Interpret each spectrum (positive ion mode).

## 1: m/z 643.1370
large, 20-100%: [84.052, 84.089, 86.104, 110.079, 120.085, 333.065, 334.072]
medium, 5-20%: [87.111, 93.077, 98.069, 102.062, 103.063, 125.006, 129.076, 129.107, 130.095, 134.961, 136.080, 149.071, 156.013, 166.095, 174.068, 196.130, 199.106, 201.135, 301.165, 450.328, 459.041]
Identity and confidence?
Likely Sulfadimethoxine, COc1cc(NS(=O)(=O)c2ccc(N)cc2)nc(OC)n1 (C12H14N4O4S, [2M+Na]+). This ion alone may not settle the call. Estimated probability 0.70. RT = 2.7 min.
Peak formulas, by exact mass: 120.085 C5H14NS+; 125.006 C6H5OS+; 136.080 C5H14NOS+; 149.071 C8H9N2O+

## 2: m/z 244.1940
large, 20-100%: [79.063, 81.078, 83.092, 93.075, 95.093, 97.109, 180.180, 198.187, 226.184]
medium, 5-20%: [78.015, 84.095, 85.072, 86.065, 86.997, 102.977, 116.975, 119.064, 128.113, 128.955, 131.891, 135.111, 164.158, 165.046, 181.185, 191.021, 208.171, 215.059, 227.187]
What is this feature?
Losses from the precursor: H2O to 226.184, CH2O2 + H2O to 180.180. Formula: undetermined. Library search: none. RT = 2.9 min

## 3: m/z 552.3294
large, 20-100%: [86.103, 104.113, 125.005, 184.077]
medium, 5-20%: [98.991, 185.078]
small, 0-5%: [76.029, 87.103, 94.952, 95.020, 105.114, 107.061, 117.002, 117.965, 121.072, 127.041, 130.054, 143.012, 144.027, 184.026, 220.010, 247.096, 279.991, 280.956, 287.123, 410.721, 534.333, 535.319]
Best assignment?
Ion formula probably C26H51NO9P+. Some main peaks are unassigned, so the spectrum may be mixed. RT = 2.9 min

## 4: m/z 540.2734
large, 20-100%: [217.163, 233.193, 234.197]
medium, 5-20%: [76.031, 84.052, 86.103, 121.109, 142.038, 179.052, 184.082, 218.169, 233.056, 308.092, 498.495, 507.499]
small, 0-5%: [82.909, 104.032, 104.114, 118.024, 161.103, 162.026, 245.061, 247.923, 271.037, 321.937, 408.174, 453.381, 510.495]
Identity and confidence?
Likely formula C26H41N3O7S ([M+H]+, ion C26H42N3O7S+). Estimated probability 0.88. RT = 2.9 min.
Peak formulas, by exact mass: 184.082 C5H14NO6+; 217.163 C12H25OS+; 233.056 C11H9N2O4+; 308.092 C10H18N3O6S+

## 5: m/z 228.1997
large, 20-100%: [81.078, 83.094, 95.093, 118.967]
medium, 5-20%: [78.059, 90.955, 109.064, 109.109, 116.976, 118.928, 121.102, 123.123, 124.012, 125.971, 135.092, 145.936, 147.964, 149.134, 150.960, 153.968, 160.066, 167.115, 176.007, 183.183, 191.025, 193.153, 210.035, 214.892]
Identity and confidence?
Formula: undetermined. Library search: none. RT = 3.0 min

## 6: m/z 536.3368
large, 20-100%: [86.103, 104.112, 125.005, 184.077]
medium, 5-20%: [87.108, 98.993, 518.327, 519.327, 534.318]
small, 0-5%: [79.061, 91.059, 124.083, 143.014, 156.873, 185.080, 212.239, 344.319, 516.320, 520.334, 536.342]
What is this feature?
Ion formula probably C26H51NO8P+. This scan alone may not settle the call. Some main peaks are unassigned, so the spectrum may be mixed. RT = 3.1 min

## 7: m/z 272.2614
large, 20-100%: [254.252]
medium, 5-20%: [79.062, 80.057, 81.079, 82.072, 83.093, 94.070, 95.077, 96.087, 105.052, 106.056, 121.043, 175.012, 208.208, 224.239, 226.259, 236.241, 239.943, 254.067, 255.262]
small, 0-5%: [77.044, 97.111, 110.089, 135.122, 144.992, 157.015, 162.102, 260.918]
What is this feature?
Losses from the precursor: H2O to 254.252, 2 H2O to 236.241. Formula: undetermined. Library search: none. RT = 3.1 min

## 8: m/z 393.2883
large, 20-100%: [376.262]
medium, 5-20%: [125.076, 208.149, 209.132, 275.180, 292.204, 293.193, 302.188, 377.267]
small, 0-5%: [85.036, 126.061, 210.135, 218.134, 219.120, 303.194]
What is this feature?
[M+NH4]+ of C21H33N3O3; best candidate, uncertain: CC(C)(C)C(=O)Nc1cc(NC(=O)C(C)(C)C)cc(NC(=O)C(C)(C)C)c1. Likely class: Benzene and substituted derivatives. Estimated probability 0.66. RT = 3.2 min.
Ranked candidates for C21H33N3O3 [M+NH4]+: CC(C)(C)C(=O)Nc1cc(NC(=O)C(C)(C)C)cc(NC(=O)C(C)(C)C)c1 66%; N-[3,5-bis(2-methylbutanoylamino)phenyl]-2-methylbutanamide, CCC(C)C(=O)Nc1cc(NC(=O)C(C)CC)cc(NC(=O)C(C)CC)c1 5%; other 29%
Peak formulas, by exact mass: 209.132 C16H17+; 292.204 C16H26N3O2+; 376.262 C21H34N3O3+ (loss of NH3)

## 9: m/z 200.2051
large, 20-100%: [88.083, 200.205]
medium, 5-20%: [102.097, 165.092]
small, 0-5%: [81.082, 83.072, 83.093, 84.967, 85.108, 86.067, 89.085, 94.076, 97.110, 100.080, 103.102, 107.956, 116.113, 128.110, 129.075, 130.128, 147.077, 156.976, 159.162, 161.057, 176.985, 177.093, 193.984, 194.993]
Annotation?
Formula: undetermined. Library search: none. RT = 3.5 min

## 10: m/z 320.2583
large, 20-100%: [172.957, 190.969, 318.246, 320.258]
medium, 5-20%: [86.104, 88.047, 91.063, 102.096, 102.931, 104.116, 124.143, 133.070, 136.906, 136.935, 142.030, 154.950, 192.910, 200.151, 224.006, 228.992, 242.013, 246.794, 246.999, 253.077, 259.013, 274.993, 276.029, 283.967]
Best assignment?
Ion formula probably C20H34NO2+. RT = 3.5 min

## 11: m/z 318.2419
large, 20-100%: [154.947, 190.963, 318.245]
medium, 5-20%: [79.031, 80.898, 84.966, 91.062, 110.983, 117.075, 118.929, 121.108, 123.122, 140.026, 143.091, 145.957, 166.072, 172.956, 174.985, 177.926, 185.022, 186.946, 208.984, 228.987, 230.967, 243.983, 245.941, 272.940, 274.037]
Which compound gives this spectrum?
Ion formula probably C20H32NO2+. Some main peaks are unassigned, so the spectrum may be mixed. RT = 3.6 min

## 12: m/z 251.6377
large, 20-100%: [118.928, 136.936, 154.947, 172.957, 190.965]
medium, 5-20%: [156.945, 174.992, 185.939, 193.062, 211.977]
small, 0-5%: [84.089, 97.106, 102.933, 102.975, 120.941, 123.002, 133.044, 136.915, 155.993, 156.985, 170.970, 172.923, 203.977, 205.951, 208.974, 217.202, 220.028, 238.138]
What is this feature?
Likely inorganic or metal-containing ion. Estimated probability 0.80. RT = 3.6 min

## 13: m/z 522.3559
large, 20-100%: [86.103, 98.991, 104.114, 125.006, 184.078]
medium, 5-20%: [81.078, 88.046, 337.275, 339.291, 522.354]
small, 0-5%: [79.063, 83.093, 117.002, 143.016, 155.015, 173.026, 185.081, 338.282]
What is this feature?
Composition C26H53NO7P+; not identified further. Some main peaks are unassigned, so the spectrum may be mixed. RT = 3.7 min

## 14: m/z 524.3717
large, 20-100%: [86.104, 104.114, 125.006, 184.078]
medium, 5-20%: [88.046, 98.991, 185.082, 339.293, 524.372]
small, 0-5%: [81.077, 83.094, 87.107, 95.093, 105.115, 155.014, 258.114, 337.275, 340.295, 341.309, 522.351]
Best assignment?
Composition C26H55NO7P+; not identified further. This scan alone may not settle the call. Some main peaks are unassigned, so the spectrum may be mixed. RT = 3.7 min

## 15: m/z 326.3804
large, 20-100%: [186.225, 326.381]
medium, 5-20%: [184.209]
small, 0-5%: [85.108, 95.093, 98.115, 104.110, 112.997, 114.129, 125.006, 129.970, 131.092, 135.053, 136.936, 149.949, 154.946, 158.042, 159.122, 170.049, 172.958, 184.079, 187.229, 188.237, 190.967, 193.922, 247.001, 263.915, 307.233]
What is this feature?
Composition C22H48N+; not identified further. This scan alone may not settle the call. RT = 3.8 min

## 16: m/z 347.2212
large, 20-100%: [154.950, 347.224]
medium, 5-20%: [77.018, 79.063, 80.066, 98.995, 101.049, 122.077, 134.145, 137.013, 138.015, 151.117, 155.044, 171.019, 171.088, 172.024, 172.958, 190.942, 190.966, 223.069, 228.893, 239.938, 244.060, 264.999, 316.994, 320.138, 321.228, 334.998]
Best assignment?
Ion formula probably C21H31O4+. This scan alone may not settle the call. RT = 3.8 min

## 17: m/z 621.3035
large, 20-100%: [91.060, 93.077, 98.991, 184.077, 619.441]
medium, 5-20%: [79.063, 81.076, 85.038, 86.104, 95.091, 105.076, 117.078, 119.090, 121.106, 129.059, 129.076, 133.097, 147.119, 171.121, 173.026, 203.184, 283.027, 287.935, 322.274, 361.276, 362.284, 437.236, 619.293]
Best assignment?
Ion formula probably C29H50O12P+. This scan alone may not settle the call. Some main peaks are unassigned, so the spectrum may be mixed. RT = 3.9 min

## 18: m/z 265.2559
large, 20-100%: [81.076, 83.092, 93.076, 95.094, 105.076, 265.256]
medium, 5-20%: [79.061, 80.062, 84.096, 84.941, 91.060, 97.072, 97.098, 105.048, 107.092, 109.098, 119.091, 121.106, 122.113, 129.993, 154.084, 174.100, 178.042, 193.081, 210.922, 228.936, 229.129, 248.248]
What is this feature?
Formula: undetermined. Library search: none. RT = 4.2 min

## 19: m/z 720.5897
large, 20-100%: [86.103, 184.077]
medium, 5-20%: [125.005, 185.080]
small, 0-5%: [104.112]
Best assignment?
Probably PC O-32:0, C40H82NO7P, as [M+H]+. Estimated probability 0.90. RT = 4.2 min.
Peak formulas, by exact mass: 184.077 C12H10NO+

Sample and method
Organism or sample type: Mus musculus
Instrument: impact
Study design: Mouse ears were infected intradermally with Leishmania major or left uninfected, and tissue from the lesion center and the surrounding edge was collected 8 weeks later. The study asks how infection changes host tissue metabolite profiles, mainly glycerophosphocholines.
Sample metadata: treatment: Leishmania major infection; time: 8 weeks post-infection; extract: aqueous (50% methanol); material: ear tissue, lesion-adjacent edge or matched edge
Study: Leishmania major ear infection Apr 2017
Tags: cutaneous leishmaniasis, ear
